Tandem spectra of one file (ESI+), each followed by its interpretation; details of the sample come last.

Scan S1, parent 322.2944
57.0701 74 C4H9+,
59.0494 14 C3H7O+,
71.0855 100 C5H11+,
73.0284 3,
85.1011 100 C6H13+,
86.1044 3,
89.0596 34,
99.1167 12 C7H15+,
107.0701 9 C4H11O3+,
133.0858 7,
141.1636 9 C10H21+,
151.0963 12 C6H15O4+,
199.2055 13,
305.2682 17 C17H37O4+
What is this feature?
C17H40NO4+; most likely C17H36O4 as [M+NH4]+. No structure assigned. Likely class: Organooxygen compounds. (p = 0.83). Retention time: 6.9 min.
Ranked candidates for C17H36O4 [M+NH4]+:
- 0.07 2-[2-[2-(8-methyldecoxy)ethoxy]ethoxy]ethanol, CCC(C)CCCCCCCOCCOCCOCCO
- 0.05 2-[2-(2-undecoxyethoxy)ethoxy]ethanol, CCCCCCCCCCCOCCOCCOCCO
- 0.88 not listed

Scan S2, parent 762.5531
57.0701 46 C4H9+,
59.0493 15 C3H7O+,
71.0855 56 C5H11+,
73.0647 5 C4H9O+,
85.1011 42 C6H13+,
87.0440 18 C4H7O2+,
89.0596 100 C4H9O2+,
103.0753 6 C5H11O2+,
117.0909 7 C6H13O2+,
130.0861 6,
131.0702 6 C6H11O3+,
133.0857 70,
175.0962 4 C8H15O4+,
177.1119 25 C8H17O4+,
221.1381 5 C10H21O5+,
243.2315 4 C15H31O2+,
547.3322 6 C24H51O13+,
762.5554 6 precursor
What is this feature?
C37H80NO14+; most likely C37H76O14 as [M+NH4]+. No structure assigned. Likely class: Organooxygen compounds. (p = 0.87). Retention time: 6.9 min.
Ranked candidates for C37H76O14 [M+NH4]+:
- 0.46 CCCCCCCCCCCOCCOCCOCCOCCOCCOCCOCCOCCOCCOCCOCCOCCOCCO
- 0.54 not listed

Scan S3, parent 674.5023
57.0701 48 C4H9+,
59.0493 17 C3H7O+,
71.0855 62 C5H11+,
73.0648 4,
85.1011 49 C6H13+,
87.0440 14 C4H7O2+,
89.0596 100 C4H9O2+,
99.1167 5 C7H15+,
103.0752 6 C5H11O2+,
117.0908 5 C6H13O2+,
131.0702 5 C6H11O3+,
133.0858 68,
177.1119 25 C8H17O4+,
199.2055 4,
221.1381 5 C10H21O5+,
243.2317 5 C15H31O2+,
459.2792 8 C20H43O11+,
674.5045 6 precursor
Identity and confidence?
[M+NH4]+ of C33H68O12; a weak lead is CCCCCCCCCCCOCCOCCOCCOCCOCCOCCOCCOCCOCCOCCOCCO or something close to it. Likely class: Organooxygen compounds. (p = 0.64). Retention time: 6.9 min.
Ranked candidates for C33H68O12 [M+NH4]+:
- 0.64 CCCCCCCCCCCOCCOCCOCCOCCOCCOCCOCCOCCOCCOCCOCCO
- 0.36 not listed

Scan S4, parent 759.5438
57.0701 67 C4H9+,
59.0493 50 C3H7O+,
71.0855 100 C5H11+,
87.0440 12 C4H7O2+,
89.0596 54 C4H9O2+,
101.0960 3,
113.1323 4 C8H17+,
117.0908 15 C6H13O2+,
131.0702 3,
133.0858 33,
171.1741 11 C11H23O+,
177.1119 10 C8H17O4+,
229.2159 15 C14H29O2+
What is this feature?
[M+H]+ of C38H78O14; a weak lead is CCCCCCCCCCCCOCCOCCOCCOCCOCCOCCOCCOCCOCCOCCOCCOCCOCCO or something close to it. (p = 0.60). Retention time: 7.0 min.
Ranked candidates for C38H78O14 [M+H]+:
- 0.60 CCCCCCCCCCCCOCCOCCOCCOCCOCCOCCOCCOCCOCCOCCOCCOCCOCCO
- 0.40 not listed

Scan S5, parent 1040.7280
85.1011 57 C6H13+,
87.0439 27 C4H7O2+,
89.0595 100 C4H9O2+,
99.1167 5 C7H15+,
117.0908 9 C6H13O2+,
130.0862 4,
131.0701 9 C6H11O3+,
133.0857 78,
141.1636 4,
175.0962 7 C8H15O4+,
177.1118 29 C8H17O4+,
199.2054 10 C13H27O+,
221.1380 6 C10H21O5+,
257.2471 6 C16H33O2+,
283.1747 3,
767.4606 4 C34H71O18+,
1040.7291 14 precursor
Annotation?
[M+NH4]+ of C50H102O20; a weak lead is CCCCCCCCCCCCOCCOCCOCCOCCOCCOCCOCCOCCOCCOCCOCCOCCOCCOCCOCCOCCOCCOCCOCCO or something close to it. (p = 0.51). Retention time: 7.0 min.
Ranked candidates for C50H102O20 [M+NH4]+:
- 0.51 CCCCCCCCCCCCOCCOCCOCCOCCOCCOCCOCCOCCOCCOCCOCCOCCOCCOCCOCCOCCOCCOCCOCCO
- 0.49 not listed

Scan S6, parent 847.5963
59.0493 14 C3H7O+,
71.0855 47 C5H11+,
73.0647 4,
85.1011 49 C6H13+,
87.0440 27 C4H7O2+,
89.0595 100 C4H9O2+,
99.1167 4,
117.0908 7 C6H13O2+,
130.0861 4,
131.0701 7 C6H11O3+,
133.0857 61,
175.0962 4,
177.1119 17 C8H17O4+,
199.2054 5 C13H27O+
Annotation?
Tentative composition C42H87O16+. Likely class: Organooxygen compounds. (p = 0.83). Retention time: 7.1 min.

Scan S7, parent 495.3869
57.0701 66 C4H9+,
59.0494 53 C3H7O+,
71.0855 100 C5H11+,
85.1011 9 C6H13+,
89.0596 20 C4H9O2+,
101.0960 5 C6H13O+,
103.0753 3,
113.1323 3,
117.0909 12 C6H13O2+,
133.0858 12,
151.0963 3,
171.1742 7 C11H23O+,
213.1848 4,
229.2160 9 C14H29O2+
What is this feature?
Tentative composition C26H55O8+. This ion alone may not settle the call. (p = 0.54). Retention time: 7.1 min.

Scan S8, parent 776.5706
57.0701 60 C4H9+,
59.0493 43 C3H7O+,
71.0855 100 C5H11+,
87.0439 5 C4H7O2+,
89.0596 32 C4H9O2+,
101.0960 4,
113.1322 7 C8H17+,
117.0908 14 C6H13O2+,
133.0857 23,
171.1740 17 C11H23O+,
177.1119 9 C8H17O4+,
229.2159 26 C14H29O2+,
415.2531 6 C18H39O10+,
776.5710 4 precursor
What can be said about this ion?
Tentative composition C38H82NO14+. (p = 0.67). Retention time: 7.0 min.
Ranked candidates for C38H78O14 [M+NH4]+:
- 0.22 CCCCCCCCOCC(C)OCC(C)OCC(C)OCC(C)OCCOCCOCCOCCOCCOCCOCCOCCOCCO (in silico)
- 0.78 not listed

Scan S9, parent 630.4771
57.0701 52 C4H9+,
59.0493 17 C3H7O+,
71.0855 66 C5H11+,
85.1011 53 C6H13+,
87.0439 12 C4H7O2+,
89.0596 100 C4H9O2+,
99.1167 6 C7H15+,
103.0752 6 C5H11O2+,
117.0907 5 C6H13O2+,
131.0702 5 C6H11O3+,
133.0857 75,
175.0962 4 C8H15O4+,
177.1119 28 C8H17O4+,
199.2054 5 C13H27O+,
221.1380 6 C10H21O5+,
243.2315 5 C15H31O2+,
415.2533 13 C18H39O10+,
630.4783 7 precursor
Best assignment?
[M+NH4]+ of C31H64O11; a weak lead is CCCCCCCCCCCOCCOCCOCCOCCOCCOCCOCCOCCOCCOCCO or something close to it. Likely class: Organooxygen compounds. (p = 0.59). Retention time: 6.9 min.
Ranked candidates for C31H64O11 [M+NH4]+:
- 0.59 CCCCCCCCCCCOCCOCCOCCOCCOCCOCCOCCOCCOCCOCCO
- 0.41 not listed

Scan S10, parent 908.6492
71.0855 100 C5H11+,
87.0440 11 C4H7O2+,
89.0596 44 C4H9O2+,
101.0960 3,
113.1323 6 C8H17+,
117.0908 16 C6H13O2+,
131.0702 3,
133.0858 31,
171.1741 17 C11H23O+,
177.1119 12 C8H17O4+,
229.2159 26 C14H29O2+,
547.3322 5 C24H51O13+,
908.6508 7 precursor
What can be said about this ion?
C44H94NO17+; most likely C44H90O17 as [M+NH4]+. No structure assigned. This scan alone may not settle the call. (p = 0.71). Retention time: 7.0 min.
Ranked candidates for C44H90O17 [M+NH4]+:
- 0.16 CCCCCCCCCCCCOCCOCCOCCOCCOCCOCCOCCOCCOCCOCCOCCOCCOCCOCCOCCOCCO
- 0.84 not listed

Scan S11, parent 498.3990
57.0701 74 C4H9+,
59.0494 19 C3H7O+,
71.0855 92 C5H11+,
85.1011 88 C6H13+,
87.0440 5 C4H7O2+,
89.0596 100 C4H9O2+,
99.1167 10 C7H15+,
103.0753 7 C5H11O2+,
133.0858 63,
141.1636 7 C10H21+,
177.1119 39 C8H17O4+,
199.2056 11 C13H27O+,
221.1381 4,
243.2317 7 C15H31O2+,
283.1747 31 C12H27O7+,
323.2059 6,
481.3731 16 C25H53O8+,
498.3989 4 precursor
Identity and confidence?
[M+NH4]+ of C25H52O8; a weak lead is CCCCCCCCCCCOCCOCCOCCOCCOCCOCCOCCO or something close to it. Likely class: Organooxygen compounds. (p = 0.52). Retention time: 6.9 min.
Ranked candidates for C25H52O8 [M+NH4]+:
- 0.30 CCCCCCCCCCOCC(C)OCCOCCOCCOCCOCCOCCO
- 0.12 CCCCCCCCCCCOCCOCCOCCOCCOCCOCCOCCO
- 0.58 not listed

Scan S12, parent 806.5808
57.0701 43 C4H9+,
59.0493 15 C3H7O+,
71.0855 52 C5H11+,
73.0647 5 C4H9O+,
85.1011 40 C6H13+,
87.0440 19 C4H7O2+,
89.0596 100 C4H9O2+,
103.0753 6 C5H11O2+,
117.0908 7 C6H13O2+,
130.0862 6,
131.0702 6 C6H11O3+,
133.0858 71,
175.0963 5 C8H15O4+,
177.1119 25 C8H17O4+,
221.1381 5 C10H21O5+,
243.2315 4,
591.3589 4 C26H55O14+,
806.5842 6 precursor
What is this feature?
[M+NH4]+ of C39H80O15; a weak lead is CCCCCCCCCCCOCCOCCOCCOCCOCCOCCOCCOCCOCCOCCOCCOCCOCCOCCO or something close to it. Likely class: Organooxygen compounds. (p = 0.52). Retention time: 6.9 min.
Ranked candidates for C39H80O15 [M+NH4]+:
- 0.38 CCCCCCCCCCCOCCOCCOCCOCCOCCOCCOCCOCCOCCOCCOCCOCCOCCOCCO
- 0.62 not listed

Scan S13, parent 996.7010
71.0855 53 C5H11+,
73.0647 3,
85.1011 67 C6H13+,
87.0439 25 C4H7O2+,
89.0595 100 C4H9O2+,
99.1167 6 C7H15+,
117.0908 9 C6H13O2+,
130.0861 4,
131.0702 8 C6H11O3+,
133.0857 75,
141.1636 4,
175.0962 6 C8H15O4+,
177.1119 26 C8H17O4+,
199.2054 9 C13H27O+,
221.1380 6 C10H21O5+,
257.2472 5 C16H33O2+,
723.4356 5 C32H67O17+,
996.7028 12 precursor
Best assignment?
C48H102NO19+; most likely C48H98O19 as [M+NH4]+. No structure assigned. (p = 0.78). Retention time: 7.1 min.
Ranked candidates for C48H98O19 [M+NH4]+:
- 0.30 CCCCCCCCCCCCOCCOCCOCCOCCOCCOCCOCCOCCOCCOCCOCCOCCOCCOCCOCCOCCOCCOCCO
- 0.70 not listed

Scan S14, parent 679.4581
57.0701 1 C4H9+,
71.0855 2 C5H11+,
87.0440 6 C4H7O2+,
89.0596 35 C4H9O2+,
130.0862 2,
131.0701 2 C6H11O3+,
133.0857 21,
177.1119 6 C8H17O4+,
223.1325 2 C13H19O3+,
679.4587 100 precursor
Annotation?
Tentative composition C33H68NaO12+. This ion alone may not settle the call. (p = 0.62). Retention time: 7.0 min.

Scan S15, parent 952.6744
71.0855 100 C5H11+,
87.0440 13 C4H7O2+,
89.0596 50 C4H9O2+,
101.0960 3,
113.1323 6 C8H17+,
117.0908 17 C6H13O2+,
131.0701 4,
133.0858 37,
171.1741 17 C11H23O+,
177.1119 14 C8H17O4+,
229.2159 27 C14H29O2+,
591.3578 4 C26H55O14+,
952.6763 8 precursor
Annotation?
Tentative composition C46H98NO18+. This scan alone may not settle the call. (p = 0.71). Retention time: 7.0 min.
Ranked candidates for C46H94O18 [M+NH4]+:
- 0.35 CCCCCCCCCCCCOCCOCCOCCOCCOCCOCCOCCOCCOCCOCCOCCOCCOCCOCCOCCOCCOCCO
- 0.65 not listed

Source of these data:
Source given for the study: built environment
Mass spectrometer: Q Exactive
Study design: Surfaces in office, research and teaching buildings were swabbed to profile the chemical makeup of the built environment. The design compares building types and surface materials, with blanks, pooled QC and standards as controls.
Surface location: water_fountain
Extract: 50% ethanol
Method: C18 positive ESI Q Exactive Plus
Material: metal surface swab
Setting: office building
Data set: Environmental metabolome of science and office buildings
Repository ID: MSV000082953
